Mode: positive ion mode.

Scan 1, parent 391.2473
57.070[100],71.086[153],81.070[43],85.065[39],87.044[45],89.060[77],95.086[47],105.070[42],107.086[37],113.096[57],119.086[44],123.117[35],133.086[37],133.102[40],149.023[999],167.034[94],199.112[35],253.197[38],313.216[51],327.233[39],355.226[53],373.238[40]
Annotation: Ion formula C23H35O5+; adduct and structure open. This scan alone may not settle the call. Confidence 0.93. RT 4.0 min.
Peaks:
- m/z 355.226 C23H31O3+ (2 H2O lost)
- m/z 313.216 C21H29O2+ (C2H6O3 lost)
- m/z 167.034 C8H7O4+
- m/z 149.023 C8H5O3+
- m/z 119.086 C9H11+
- m/z 113.096 C7H13O+
- m/z 105.070 C8H9+
- m/z 95.086 C7H11+
- m/z 87.044 C4H7O2+
- m/z 81.070 C6H9+
- m/z 71.086 C5H11+
- m/z 57.070 C4H9+

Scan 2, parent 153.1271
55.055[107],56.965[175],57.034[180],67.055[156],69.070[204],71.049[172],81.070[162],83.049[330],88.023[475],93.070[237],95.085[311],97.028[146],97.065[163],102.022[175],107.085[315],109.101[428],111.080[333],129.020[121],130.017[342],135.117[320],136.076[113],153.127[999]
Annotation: Ion formula C10H17O+; adduct and structure open. Confidence 1.00. RT 4.8 min.
Structure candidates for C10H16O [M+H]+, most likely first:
- Pulegone, CC(C)=C1CCC(C)CC1=O 12%
- dihydrocarvone, C=C(C)C1CCC(C)C(=O)C1 12%
- 5-Isopropenyl-2-methyl-2-vinyltetrahydrofuran, C=CC1(C)CCC(C(=C)C)O1 8%
- not listed 68%
Peaks:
- m/z 153.127 C10H17O+ precursor
- m/z 135.117 C10H15+ (H2O lost)
- m/z 111.080 C7H11O+ (C3H6 lost)
- m/z 109.101 C8H13+ (C2H4O lost)
- m/z 107.085 C8H11+ (C2H6O lost)
- m/z 97.065 C6H9O+ (C4H8 lost)
- m/z 95.085 C7H11+ (C3H6O lost)
- m/z 93.070 C7H9+ (C3H8O lost)
- m/z 83.049 C5H7O+ (C5H10 lost)
- m/z 81.070 C6H9+ (C4H8O lost)
- m/z 71.049 C4H7O+ (C6H10 lost)
- m/z 69.070 C5H9+ (C5H8O lost)
- m/z 67.055 C5H7+ (C5H10O lost)
- m/z 57.034 C3H5O+ (C7H12 lost)
- m/z 55.055 C4H7+ (C6H10O lost)

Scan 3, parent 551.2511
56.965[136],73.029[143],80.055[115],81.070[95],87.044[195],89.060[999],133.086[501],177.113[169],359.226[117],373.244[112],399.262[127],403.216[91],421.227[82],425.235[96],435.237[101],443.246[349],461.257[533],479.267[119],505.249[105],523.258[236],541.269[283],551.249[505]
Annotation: Neutral losses: CO to 523.258. By mass alone: 89.060 C4H9O2+, 87.044 C4H7O2+, 81.070 C6H9+, 73.029 C3H5O2+. RT 3.9 min.

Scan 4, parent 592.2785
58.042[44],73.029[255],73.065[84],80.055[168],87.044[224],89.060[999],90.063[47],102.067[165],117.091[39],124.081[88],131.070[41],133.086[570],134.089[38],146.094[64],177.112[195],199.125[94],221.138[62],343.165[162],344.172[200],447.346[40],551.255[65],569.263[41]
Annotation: By mass alone: 89.060 C4H9O2+, 87.044 C4H7O2+, 73.065 C4H9O+, 73.029 C3H5O2+. RT 4.0 min.

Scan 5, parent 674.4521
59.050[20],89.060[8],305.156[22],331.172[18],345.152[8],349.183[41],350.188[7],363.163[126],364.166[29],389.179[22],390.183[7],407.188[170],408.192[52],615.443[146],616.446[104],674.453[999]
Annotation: Likely formula C34H66O11 ([M+Na]+, ion C34H66NaO11+). The selected precursor is its M+1 isotope peak. Confidence 0.77. RT 8.5 min.

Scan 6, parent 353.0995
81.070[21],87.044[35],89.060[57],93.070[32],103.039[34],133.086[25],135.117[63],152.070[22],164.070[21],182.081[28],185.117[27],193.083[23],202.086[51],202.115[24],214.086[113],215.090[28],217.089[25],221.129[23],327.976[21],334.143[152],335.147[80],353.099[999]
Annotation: By mass alone: 135.117 C10H15+, 103.039 C4H7O3+, 93.070 C7H9+, 89.060 C4H9O2+, 87.044 C4H7O2+, 81.070 C6H9+. RT 3.4 min.

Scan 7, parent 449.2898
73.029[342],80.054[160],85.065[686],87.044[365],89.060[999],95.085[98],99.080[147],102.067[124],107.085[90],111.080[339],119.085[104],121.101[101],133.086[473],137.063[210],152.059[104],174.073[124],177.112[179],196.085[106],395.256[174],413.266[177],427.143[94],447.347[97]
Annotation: Best ion formula, uncertain: C26H41O6+. Confidence 0.74. RT 4.1 min.
Peaks:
- m/z 395.256 C26H35O3+ (3 H2O lost)
- m/z 121.101 C9H13+
- m/z 119.085 C9H11+
- m/z 111.080 C7H11O+
- m/z 107.085 C8H11+
- m/z 99.080 C6H11O+
- m/z 95.085 C7H11+
- m/z 87.044 C4H7O2+
- m/z 85.065 C5H9O+
- m/z 73.029 C3H5O2+

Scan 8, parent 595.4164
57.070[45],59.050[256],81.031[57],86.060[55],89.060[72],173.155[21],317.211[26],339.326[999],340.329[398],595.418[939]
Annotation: By mass alone: 89.060 C4H9O2+, 86.060 C4H8NO+, 59.050 C3H7O+. RT 9.1 min.

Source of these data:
Organism or sample type: Homo sapiens
MS platform: Q Exactive
Study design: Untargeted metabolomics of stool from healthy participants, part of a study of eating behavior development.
Extract: ethanol-water (9:1)
Material: stool
Method: C18 RP-UHPLC, Q Exactive, positive mode
Clinical group: healthy
Title: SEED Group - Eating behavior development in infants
Tags: Metabolomics
